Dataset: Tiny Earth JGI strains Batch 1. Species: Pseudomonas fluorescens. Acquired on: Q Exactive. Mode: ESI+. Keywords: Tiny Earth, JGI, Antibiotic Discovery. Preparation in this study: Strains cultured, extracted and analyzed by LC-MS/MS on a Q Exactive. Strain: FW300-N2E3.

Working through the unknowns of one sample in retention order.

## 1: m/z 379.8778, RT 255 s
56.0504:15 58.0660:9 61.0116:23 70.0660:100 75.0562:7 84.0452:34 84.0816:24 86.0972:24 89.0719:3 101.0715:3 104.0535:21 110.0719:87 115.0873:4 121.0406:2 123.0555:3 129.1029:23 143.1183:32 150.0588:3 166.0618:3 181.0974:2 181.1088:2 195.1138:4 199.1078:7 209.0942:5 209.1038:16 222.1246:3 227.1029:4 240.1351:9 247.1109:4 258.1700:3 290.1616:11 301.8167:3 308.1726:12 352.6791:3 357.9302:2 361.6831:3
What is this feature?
Low-mass fragments fit 143.1183 C7H15N2O+, 129.1029 C6H13N2O+, 110.0719 C5H8N3+, 86.0972 C5H12N+, 84.0816 C5H10N+, 84.0452 C4H6NO+.

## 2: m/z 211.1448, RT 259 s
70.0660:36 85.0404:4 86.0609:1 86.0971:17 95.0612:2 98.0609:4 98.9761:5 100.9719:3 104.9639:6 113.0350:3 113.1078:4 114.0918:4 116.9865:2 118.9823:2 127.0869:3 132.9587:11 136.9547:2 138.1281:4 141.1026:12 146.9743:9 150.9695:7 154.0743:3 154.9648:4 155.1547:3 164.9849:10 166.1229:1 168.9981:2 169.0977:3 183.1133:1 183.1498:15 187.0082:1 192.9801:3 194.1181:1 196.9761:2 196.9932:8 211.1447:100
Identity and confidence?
[M+H]+ of C11H18N2O2; a weak lead is Cyclo(proline-leucine), CC(C)CC1NC(=O)C2CCCN2C1=O or something close to it. Likely class: Carboxylic acids and derivatives.
Peak assignments: 211.1447 C11H19N2O2+ (precursor); 183.1498 C10H19N2O+ loss of CO; 169.0977 C8H13N2O2+ loss of C3H6; 155.1547 C9H19N2+ loss of C2O2; 141.1026 C7H13N2O+ loss of C4H6O; 138.1281 C9H16N+ loss of C2H3NO2; 127.0869 C6H11N2O+ loss of C5H8O; 114.0918 C6H12NO+ loss of C5H7NO; 113.1078 C6H13N2+ loss of C5H6O2; 113.0350 C4H5N2O2+ loss of C7H14; 98.0609 C5H8NO+; 95.0612 C5H7N2+; 86.0971 C5H12N+; 85.0404 C3H5N2O+; 70.0660 C4H8N+
Chance of each structure for C11H18N2O2 [M+H]+: Cyclo(proline-leucine), CC(C)CC1NC(=O)C2CCCN2C1=O 0.34; something else 0.66

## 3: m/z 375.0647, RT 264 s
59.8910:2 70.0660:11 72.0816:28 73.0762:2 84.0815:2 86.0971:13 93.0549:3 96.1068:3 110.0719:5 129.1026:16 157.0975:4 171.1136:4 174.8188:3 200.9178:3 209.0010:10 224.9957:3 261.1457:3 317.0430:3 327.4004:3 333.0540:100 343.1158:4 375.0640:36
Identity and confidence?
Mass differences fit C2H2O to 333.0540. Low-mass fragments fit 129.1026 C6H13N2O+, 86.0971 C5H12N+.

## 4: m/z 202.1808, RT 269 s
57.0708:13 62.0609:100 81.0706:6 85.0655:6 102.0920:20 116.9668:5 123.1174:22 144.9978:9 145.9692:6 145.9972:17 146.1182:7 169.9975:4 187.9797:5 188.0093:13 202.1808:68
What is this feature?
[M+H]+ of C11H23NO2, probably 4-Hydroxy-1-(2-hydroxyethyl)-2,2,6,6-tetramethylpiperidine, CC1(C)CC(O)CC(C)(C)N1CCO.
Peak assignments: 202.1808 C11H24NO2+ (precursor); 146.1182 C7H16NO2+ loss of C4H8; 123.1174 C9H15+ loss of C2H9NO2; 102.0920 C5H12NO+; 85.0655 C5H9O+; 81.0706 C6H9+; 62.0609 C2H8NO+; 57.0708 C4H9+
Chance of each structure for C11H23NO2 [M+H]+: 4-Hydroxy-1-(2-hydroxyethyl)-2,2,6,6-tetramethylpiperidine, CC1(C)CC(O)CC(C)(C)N1CCO 0.82; something else 0.18

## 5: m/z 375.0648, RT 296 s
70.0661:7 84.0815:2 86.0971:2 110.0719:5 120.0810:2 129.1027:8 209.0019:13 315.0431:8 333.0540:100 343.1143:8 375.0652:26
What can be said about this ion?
Mass differences fit C2H2O to 333.0540. Low-mass fragments fit 129.1027 C6H13N2O+, 110.0719 C5H8N3+.

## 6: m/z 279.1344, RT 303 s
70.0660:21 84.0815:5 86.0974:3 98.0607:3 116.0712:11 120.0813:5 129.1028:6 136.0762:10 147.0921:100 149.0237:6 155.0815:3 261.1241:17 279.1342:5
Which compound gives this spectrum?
[M+H]+ of C14H18N2O4, probably alpha-ribazole, Cc1cc2ncn(C3OC(CO)C(O)C3O)c2cc1C. Likely class: Nucleoside and nucleotide analogues.
Peak assignments: 279.1342 C14H19N2O4+ (precursor); 261.1241 C14H17N2O3+ loss of H2O; 149.0237 C8H5O3+; 147.0921 C9H11N2+ from *n1cnc2cc(C)c(C)cc21; 136.0762 C8H10NO+; 129.1028 C6H13N2O+; 120.0813 C8H10N+; 116.0712 C5H10NO2+; 84.0815 C5H10N+; 70.0660 C4H8N+
Chance of each structure for C14H18N2O4 [M+H]+: alpha-ribazole, Cc1cc2ncn(C3OC(CO)C(O)C3O)c2cc1C 0.78; something else 0.22

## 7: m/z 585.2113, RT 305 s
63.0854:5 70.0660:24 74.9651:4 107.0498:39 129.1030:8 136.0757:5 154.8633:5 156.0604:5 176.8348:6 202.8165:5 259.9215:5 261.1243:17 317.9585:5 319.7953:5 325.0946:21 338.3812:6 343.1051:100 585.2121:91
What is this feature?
Low-mass fragments fit 129.1030 C6H13N2O+, 107.0498 C7H7O+.

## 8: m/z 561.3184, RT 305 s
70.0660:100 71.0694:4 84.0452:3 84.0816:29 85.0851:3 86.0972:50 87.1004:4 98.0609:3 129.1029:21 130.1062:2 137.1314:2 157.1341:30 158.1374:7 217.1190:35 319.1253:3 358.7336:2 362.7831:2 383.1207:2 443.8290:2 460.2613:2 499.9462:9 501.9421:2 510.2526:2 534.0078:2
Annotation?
Low-mass fragments fit 157.1341 C8H17N2O+, 129.1029 C6H13N2O+, 86.0972 C5H12N+, 84.0816 C5H10N+.

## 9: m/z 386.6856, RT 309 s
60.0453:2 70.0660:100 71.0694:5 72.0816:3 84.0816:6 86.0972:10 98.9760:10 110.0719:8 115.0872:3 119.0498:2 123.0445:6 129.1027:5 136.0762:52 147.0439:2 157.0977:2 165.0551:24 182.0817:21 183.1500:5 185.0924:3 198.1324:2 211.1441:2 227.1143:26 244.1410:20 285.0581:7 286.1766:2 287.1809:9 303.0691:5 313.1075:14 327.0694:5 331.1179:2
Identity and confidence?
Low-mass fragments fit 136.0762 C8H10NO+, 123.0445 C7H7O2+, 110.0719 C5H8N3+, 86.0972 C5H12N+, 84.0816 C5H10N+.

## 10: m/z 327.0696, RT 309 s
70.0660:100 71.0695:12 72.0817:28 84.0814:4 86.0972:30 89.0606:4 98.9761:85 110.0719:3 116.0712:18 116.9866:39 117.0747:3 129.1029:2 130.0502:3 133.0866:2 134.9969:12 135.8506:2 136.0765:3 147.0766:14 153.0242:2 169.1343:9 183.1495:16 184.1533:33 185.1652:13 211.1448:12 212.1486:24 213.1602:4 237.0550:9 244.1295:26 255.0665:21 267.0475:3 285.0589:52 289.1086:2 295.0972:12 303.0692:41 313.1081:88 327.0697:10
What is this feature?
Mass differences fit C2H2O to 285.0589. Low-mass fragments fit 147.0766 C5H11N2O3+, 116.0712 C5H10NO2+, 86.0972 C5H12N+.

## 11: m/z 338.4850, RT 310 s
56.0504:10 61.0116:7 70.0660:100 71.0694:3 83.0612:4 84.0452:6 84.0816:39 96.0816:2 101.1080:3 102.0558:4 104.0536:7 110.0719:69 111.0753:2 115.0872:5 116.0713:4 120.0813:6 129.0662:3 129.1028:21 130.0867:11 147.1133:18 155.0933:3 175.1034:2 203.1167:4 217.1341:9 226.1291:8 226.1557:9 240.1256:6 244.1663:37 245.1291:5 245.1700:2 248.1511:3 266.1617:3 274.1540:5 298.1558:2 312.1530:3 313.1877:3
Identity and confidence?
Low-mass fragments fit 130.0867 C6H12NO2+, 129.1028 C6H13N2O+, 120.0813 C8H10N+, 110.0719 C5H8N3+, 84.0816 C5H10N+, 84.0452 C4H6NO+.

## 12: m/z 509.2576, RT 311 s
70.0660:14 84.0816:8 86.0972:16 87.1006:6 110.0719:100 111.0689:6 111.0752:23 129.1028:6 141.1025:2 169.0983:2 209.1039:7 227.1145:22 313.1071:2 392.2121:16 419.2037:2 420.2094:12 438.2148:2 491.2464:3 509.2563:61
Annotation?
Low-mass fragments fit 129.1028 C6H13N2O+, 110.0719 C5H8N3+, 86.0972 C5H12N+, 84.0816 C5H10N+.

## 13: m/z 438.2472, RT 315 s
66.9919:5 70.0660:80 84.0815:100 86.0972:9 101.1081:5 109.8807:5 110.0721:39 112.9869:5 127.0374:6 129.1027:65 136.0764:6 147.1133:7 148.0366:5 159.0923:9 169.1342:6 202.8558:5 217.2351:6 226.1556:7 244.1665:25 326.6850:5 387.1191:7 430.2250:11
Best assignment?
Best ion formula, uncertain: C19H32N7O5+.
Peak assignments: 244.1665 C11H22N3O3+; 226.1556 C11H20N3O2+; 169.1342 C9H17N2O+; 159.0923 C10H11N2+; 147.1133 C6H15N2O2+; 136.0764 C8H10NO+; 129.1027 C6H13N2O+; 112.9869 C4HO4+; 110.0721 C5H8N3+; 101.1081 C5H13N2+; 86.0972 C5H12N+; 84.0815 C5H10N+; 70.0660 C4H8N+

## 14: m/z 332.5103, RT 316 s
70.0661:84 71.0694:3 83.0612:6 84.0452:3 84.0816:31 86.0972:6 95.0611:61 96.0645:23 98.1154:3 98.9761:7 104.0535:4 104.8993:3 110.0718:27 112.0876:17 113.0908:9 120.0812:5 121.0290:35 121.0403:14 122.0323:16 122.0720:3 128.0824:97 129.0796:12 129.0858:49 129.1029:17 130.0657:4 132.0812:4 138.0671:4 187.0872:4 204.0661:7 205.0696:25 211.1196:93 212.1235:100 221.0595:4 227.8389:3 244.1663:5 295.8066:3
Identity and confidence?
Low-mass fragments fit 129.1029 C6H13N2O+, 128.0824 C5H10N3O+, 120.0812 C8H10N+, 112.0876 C5H10N3+, 110.0718 C5H8N3+, 95.0611 C5H7N2+, 86.0972 C5H12N+, 84.0816 C5H10N+, 83.0612 C4H7N2+.

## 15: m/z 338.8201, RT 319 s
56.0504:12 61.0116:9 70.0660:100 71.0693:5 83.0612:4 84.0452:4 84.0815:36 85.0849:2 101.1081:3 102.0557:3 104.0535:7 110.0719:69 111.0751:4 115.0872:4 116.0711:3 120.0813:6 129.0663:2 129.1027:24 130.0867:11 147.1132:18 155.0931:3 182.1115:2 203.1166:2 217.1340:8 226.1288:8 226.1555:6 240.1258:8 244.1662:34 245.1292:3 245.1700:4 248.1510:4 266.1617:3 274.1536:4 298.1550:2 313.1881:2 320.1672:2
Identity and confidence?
Low-mass fragments fit 130.0867 C6H12NO2+, 129.1027 C6H13N2O+, 120.0813 C8H10N+, 110.0719 C5H8N3+, 84.0815 C5H10N+.

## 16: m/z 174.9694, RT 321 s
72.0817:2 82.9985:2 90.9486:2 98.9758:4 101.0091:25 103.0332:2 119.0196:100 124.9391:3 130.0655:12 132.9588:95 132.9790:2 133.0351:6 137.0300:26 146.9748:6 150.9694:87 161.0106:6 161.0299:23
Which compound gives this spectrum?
Reads as iron adduct ion (FeC4H7O4+).
